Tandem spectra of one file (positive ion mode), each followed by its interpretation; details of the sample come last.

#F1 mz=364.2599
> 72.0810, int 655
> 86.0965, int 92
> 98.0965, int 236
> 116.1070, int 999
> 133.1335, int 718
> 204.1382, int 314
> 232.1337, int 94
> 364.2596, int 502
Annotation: C20H34N3O3+; most likely C20H33N3O3 as [M+H]+. No structure assigned. Confidence 0.88. Eluted at 183 s.
Peaks: 72.0810 C4H10N+; 86.0965 C5H12N+; 98.0965 C6H12N+; 116.1070 C6H14NO+; 133.1335 C6H17N2O+; 204.1382 C13H18NO+; 232.1337 C14H18NO2+; 364.2596 precursor

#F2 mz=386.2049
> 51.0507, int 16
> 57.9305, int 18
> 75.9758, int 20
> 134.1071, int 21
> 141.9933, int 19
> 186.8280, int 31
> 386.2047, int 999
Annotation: Best ion formula, uncertain: C19H29N3NaO4+. Another ion of the same compound would help confirm this. Eluted at 207 s.

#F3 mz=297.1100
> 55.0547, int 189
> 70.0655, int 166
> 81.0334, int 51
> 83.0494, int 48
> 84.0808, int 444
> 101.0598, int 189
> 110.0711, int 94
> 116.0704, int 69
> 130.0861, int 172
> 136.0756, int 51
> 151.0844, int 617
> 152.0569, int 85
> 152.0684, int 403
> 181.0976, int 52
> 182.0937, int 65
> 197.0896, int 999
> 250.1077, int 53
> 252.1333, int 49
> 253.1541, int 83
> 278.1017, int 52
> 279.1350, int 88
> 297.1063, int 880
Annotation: Low-mass fragments fit 136.0756 C8H10NO+, 130.0861 C6H12NO2+, 116.0704 C5H10NO2+, 110.0711 C5H8N3+, 101.0598 C5H9O2+, 84.0808 C5H10N+, 81.0334 C5H5O+, 70.0655 C4H8N+, 55.0547 C4H7+. Possible markers: 84.0808 (lysine or pipecolate immonium), 70.0655 (proline immonium). Eluted at 25 s.

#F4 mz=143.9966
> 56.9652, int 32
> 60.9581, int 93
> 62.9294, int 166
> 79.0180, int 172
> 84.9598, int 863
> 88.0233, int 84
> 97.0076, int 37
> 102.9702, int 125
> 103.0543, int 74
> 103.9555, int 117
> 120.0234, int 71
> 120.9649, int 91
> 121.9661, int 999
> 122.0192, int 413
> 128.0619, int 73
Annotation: Low-mass fragments fit 79.0180 C5H3O+. Eluted at 301 s.

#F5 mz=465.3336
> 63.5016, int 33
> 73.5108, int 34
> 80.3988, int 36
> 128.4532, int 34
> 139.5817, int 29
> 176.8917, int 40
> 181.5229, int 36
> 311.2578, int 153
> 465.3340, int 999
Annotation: The ion is C29H46NaO3+. Another ion of the same compound would help confirm this. Eluted at 380 s.

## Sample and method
Source: Rattus norvegicus
Mass spectrometer: Q Exactive
Study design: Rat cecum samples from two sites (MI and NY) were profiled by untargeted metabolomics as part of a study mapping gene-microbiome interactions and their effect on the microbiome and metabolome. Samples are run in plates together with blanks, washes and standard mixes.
Sample metadata: extract: 50% MeOH; method: C18 reverse phase, positive mode, Q Exactive; setting: site MI; material: cecum
Project: CMI - SEED - Cecum Metabolomics
Repository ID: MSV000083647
